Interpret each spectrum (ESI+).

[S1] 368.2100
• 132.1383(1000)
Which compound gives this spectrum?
Small ions: 132.1383 C7H18NO+. Candidate ion formulas, none certain: C16H34NO6S+ 0.28; C19H31ClN3O2+ 0.16. It comes off at 4578 s.

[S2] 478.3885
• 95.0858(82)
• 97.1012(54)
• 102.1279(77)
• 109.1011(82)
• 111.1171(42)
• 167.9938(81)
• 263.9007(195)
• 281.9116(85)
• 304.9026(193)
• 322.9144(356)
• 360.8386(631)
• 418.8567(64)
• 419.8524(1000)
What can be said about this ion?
Small ions: 109.1011 C8H13+, 102.1279 C6H16N+, 97.1012 C7H13+, 95.0858 C7H11+. It comes off at 4591 s.

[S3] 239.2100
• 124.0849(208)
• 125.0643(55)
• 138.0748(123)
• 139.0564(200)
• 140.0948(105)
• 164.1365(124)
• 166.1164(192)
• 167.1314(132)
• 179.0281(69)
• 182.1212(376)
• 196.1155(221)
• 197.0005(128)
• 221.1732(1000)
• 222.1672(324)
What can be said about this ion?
The ion is C14H27N2O+. A better scan would help confirm this. Much of the strong signal is not assigned to this ion. It comes off at 4614 s.

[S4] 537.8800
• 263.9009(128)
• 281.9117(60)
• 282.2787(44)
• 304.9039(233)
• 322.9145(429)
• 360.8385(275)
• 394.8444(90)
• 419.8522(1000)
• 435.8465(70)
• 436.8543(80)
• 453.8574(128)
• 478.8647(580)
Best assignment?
Reads as inorganic or metal-containing ion. It comes off at 4614 s.

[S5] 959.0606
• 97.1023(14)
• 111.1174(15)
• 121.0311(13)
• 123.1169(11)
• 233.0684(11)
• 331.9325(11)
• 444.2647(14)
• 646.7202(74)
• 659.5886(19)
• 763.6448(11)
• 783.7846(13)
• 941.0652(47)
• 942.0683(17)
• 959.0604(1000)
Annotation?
Small ions: 123.1169 C9H15+, 111.1174 C8H15+, 97.1023 C7H13+. It comes off at 4619 s.

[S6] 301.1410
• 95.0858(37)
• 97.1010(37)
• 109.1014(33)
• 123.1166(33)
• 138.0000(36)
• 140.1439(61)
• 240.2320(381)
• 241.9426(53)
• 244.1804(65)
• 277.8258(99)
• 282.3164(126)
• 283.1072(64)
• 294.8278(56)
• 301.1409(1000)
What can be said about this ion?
Small ions: 140.1439 C9H18N+, 123.1166 C9H15+, 109.1014 C8H13+, 97.1010 C7H13+, 95.0858 C7H11+. It comes off at 4623 s.

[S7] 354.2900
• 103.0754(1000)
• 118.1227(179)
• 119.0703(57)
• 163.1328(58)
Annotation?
Small ions: 119.0703 C5H11O3+, 118.1227 C6H16NO+. It comes off at 4624 s.

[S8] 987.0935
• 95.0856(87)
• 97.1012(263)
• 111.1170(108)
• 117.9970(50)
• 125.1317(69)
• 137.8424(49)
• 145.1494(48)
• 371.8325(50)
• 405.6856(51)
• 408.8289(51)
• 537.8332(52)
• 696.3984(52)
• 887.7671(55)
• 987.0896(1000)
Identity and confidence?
Small ions: 125.1317 C9H17+, 111.1170 C8H15+, 97.1012 C7H13+, 95.0856 C7H11+. It comes off at 4627 s.

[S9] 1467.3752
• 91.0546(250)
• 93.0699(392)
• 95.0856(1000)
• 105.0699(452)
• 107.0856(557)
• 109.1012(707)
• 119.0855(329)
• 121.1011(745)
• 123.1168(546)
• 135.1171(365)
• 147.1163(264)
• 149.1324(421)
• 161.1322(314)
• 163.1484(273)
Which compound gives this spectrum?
Small ions: 163.1484 C12H19+, 161.1322 C12H17+, 149.1324 C11H17+, 147.1163 C11H15+, 135.1171 C10H15+, 123.1168 C9H15+, 121.1011 C9H13+, 119.0855 C9H11+, 109.1012 C8H13+, 107.0856 C8H11+, 105.0699 C8H9+, 95.0856 C7H11+, 93.0699 C7H9+, 91.0546 C7H7+. Possible markers: 91.0546 (benzyl or tropylium). It comes off at 4628 s.

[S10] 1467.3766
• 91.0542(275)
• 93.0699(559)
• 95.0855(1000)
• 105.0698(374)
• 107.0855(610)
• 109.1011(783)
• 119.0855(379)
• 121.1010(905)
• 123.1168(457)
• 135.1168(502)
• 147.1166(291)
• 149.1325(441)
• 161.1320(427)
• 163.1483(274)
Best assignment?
Small ions: 163.1483 C12H19+, 161.1320 C12H17+, 149.1325 C11H17+, 147.1166 C11H15+, 135.1168 C10H15+, 123.1168 C9H15+, 121.1010 C9H13+, 119.0855 C9H11+, 109.1011 C8H13+, 107.0855 C8H11+, 105.0698 C8H9+, 95.0855 C7H11+, 93.0699 C7H9+, 91.0542 C7H7+. Possible markers: 91.0542 (benzyl or tropylium). It comes off at 4629 s.

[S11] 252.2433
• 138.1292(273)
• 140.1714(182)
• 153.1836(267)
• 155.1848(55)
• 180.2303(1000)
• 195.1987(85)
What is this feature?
The ion is C15H30N3+. A better scan would help confirm this. Much of the strong signal is not assigned to this ion. It comes off at 4635 s.

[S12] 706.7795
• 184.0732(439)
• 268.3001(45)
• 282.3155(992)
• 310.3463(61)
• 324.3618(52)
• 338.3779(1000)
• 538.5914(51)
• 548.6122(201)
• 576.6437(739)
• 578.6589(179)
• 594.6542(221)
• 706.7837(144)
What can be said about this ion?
Candidate ion formulas, none certain: C48H100NO+ 0.39. It comes off at 4639 s.

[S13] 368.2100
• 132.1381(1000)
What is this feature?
Small ions: 132.1381 C7H18NO+. Candidate ion formulas, none certain: C16H34NO6S+ 0.24; C19H31ClN3O2+ 0.17. It comes off at 4643 s.

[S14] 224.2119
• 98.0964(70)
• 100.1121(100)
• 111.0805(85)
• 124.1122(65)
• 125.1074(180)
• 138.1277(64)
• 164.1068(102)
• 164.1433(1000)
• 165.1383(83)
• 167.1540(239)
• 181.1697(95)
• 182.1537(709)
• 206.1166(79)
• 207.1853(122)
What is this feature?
C13H26N3+; most likely C13H25N3 as [M+H]+. No structure assigned. It comes off at 4647 s.
Ranked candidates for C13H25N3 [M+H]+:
- CC(C)C1N2CC3(C)CN1CC(C)(C2)C3N (0.11)
- something else (0.89)
Peak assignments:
- 207.1853: C13H23N2+
- 181.1697: C11H21N2+
- 167.1540: C10H19N2+
- 165.1383: C10H17N2+
- 164.1433: C11H18N+
- 138.1277: C9H16N+
- 125.1074: C7H13N2+
- 124.1122: C8H14N+
- 100.1121: C6H14N+
- 98.0964: C6H12N+

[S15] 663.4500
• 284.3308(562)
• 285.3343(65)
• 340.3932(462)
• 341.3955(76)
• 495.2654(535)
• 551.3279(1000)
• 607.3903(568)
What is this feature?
[M+H]+ of C42H63O4P; probably Tris(2,4-di-tert-butylphenyl)phosphate, CC(C)(C)c1ccc(OP(=O)(Oc2ccc(C(C)(C)C)cc2C(C)(C)C)Oc2ccc(C(C)(C)C)cc2C(C)(C)C)c(C(C)(C)C)c1 or a near isomer. Class: Organic phosphoric acids and derivatives. It comes off at 4663 s.
Ranked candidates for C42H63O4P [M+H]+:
- Tris(2,4-di-tert-butylphenyl)phosphate, CC(C)(C)c1ccc(OP(=O)(Oc2ccc(C(C)(C)C)cc2C(C)(C)C)Oc2ccc(C(C)(C)C)cc2C(C)(C)C)c(C(C)(C)C)c1 (0.44)
- something else (0.56)
Peak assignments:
- 607.3903: C38H56O4P+
- 551.3279: C34H48O4P+
- 495.2654: C30H40O4P+

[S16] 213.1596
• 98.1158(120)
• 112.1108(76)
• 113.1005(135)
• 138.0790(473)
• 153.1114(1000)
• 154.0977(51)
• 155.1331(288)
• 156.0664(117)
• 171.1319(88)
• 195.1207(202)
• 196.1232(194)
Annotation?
Best ion formula, uncertain: C11H21N2O2+. Much of the strong signal is not assigned to this ion. It comes off at 4669 s.

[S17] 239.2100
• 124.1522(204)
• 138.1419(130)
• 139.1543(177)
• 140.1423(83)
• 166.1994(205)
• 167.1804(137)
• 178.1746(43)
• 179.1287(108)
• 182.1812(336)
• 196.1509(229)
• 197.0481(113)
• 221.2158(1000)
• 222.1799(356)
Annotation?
The ion is C14H27N2O+. A better scan would help confirm this. Much of the strong signal is not assigned to this ion. It comes off at 4675 s.

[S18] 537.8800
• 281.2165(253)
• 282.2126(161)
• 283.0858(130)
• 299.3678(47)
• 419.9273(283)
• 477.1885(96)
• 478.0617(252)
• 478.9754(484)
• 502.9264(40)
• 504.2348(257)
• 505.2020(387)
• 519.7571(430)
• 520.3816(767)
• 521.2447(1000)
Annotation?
Reads as inorganic or metal-containing ion. A better scan would help confirm this. It comes off at 4678 s.

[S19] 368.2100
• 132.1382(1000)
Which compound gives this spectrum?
Small ions: 132.1382 C7H18NO+. Candidate ion formulas, none certain: C19H31ClN3O2+ 0.16. It comes off at 4705 s.

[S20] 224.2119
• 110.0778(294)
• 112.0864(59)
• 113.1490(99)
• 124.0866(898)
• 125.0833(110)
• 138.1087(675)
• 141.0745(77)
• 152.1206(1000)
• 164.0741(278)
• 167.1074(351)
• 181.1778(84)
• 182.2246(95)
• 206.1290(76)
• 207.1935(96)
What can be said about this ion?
The ion is C13H26N3+. A better scan would help confirm this. Much of the strong signal is not assigned to this ion. It comes off at 4709 s.

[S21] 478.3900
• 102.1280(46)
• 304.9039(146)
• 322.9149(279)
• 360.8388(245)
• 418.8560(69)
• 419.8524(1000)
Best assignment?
Best ion formula, uncertain: C29H52NO4+. A better scan would help confirm this. Much of the strong signal is not assigned to this ion. It comes off at 4712 s.

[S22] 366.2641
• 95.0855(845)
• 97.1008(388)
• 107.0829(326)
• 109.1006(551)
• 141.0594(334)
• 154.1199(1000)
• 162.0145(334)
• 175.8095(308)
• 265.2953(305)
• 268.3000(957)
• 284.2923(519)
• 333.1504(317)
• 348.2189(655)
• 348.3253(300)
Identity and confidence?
Small ions: 97.1008 C7H13+, 95.0855 C7H11+. It comes off at 4715 s.

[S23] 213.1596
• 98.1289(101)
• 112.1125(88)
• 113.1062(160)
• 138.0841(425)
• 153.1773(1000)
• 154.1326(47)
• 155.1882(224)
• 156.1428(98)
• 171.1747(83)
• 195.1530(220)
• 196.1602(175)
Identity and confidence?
Best ion formula, uncertain: C11H21N2O2+. Much of the strong signal is not assigned to this ion. It comes off at 4730 s.

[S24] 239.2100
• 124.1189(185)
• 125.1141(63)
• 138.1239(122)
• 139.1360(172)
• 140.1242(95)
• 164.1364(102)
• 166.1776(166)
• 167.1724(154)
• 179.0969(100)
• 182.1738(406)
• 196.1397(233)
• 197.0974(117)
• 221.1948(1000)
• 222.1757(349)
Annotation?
The ion is C14H27N2O+. A better scan would help confirm this. Much of the strong signal is not assigned to this ion. It comes off at 4738 s.

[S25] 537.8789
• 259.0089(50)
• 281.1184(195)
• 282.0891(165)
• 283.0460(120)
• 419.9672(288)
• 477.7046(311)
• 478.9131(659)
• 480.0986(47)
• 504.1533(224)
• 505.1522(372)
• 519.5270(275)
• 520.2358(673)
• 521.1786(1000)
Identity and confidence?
Reads as inorganic or metal-containing ion. A better scan would help confirm this. It comes off at 4739 s.

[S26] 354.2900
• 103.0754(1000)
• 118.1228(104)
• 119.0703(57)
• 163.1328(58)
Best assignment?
Small ions: 119.0703 C5H11O3+, 118.1228 C6H16NO+. It comes off at 4746 s.

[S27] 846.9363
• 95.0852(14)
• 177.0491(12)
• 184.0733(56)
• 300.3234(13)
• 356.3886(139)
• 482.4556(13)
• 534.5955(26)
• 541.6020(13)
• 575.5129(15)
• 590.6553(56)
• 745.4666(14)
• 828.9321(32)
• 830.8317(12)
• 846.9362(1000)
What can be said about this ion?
Small ions: 95.0852 C7H11+. It comes off at 4752 s.

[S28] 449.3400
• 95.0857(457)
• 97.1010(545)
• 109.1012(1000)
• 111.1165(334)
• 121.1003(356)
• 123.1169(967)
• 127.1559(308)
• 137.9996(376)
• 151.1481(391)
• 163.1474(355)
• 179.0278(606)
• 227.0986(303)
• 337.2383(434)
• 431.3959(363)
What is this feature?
Small ions: 151.1481 C11H19+, 123.1169 C9H15+, 111.1165 C8H15+, 109.1012 C8H13+, 97.1010 C7H13+, 95.0857 C7H11+. It comes off at 4761 s.

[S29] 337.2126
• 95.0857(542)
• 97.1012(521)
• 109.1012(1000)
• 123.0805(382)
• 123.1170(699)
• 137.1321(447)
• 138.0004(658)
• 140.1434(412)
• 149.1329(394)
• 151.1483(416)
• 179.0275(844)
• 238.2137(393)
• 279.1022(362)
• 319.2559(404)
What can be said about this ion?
Small ions: 151.1483 C11H19+, 149.1329 C11H17+, 140.1434 C9H18N+, 137.1321 C10H17+, 123.1170 C9H15+, 109.1012 C8H13+, 97.1012 C7H13+, 95.0857 C7H11+. It comes off at 4764 s.

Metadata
Species: Homo sapiens
Mass spectrometer: LTQ Orbitrap Velos
Method: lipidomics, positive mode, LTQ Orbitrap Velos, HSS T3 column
Material: primary human airway epithelial cells
Time: 36 h
Extract: MPLEx chloroform/methanol, organic phase
Treatment: mock infection
Project: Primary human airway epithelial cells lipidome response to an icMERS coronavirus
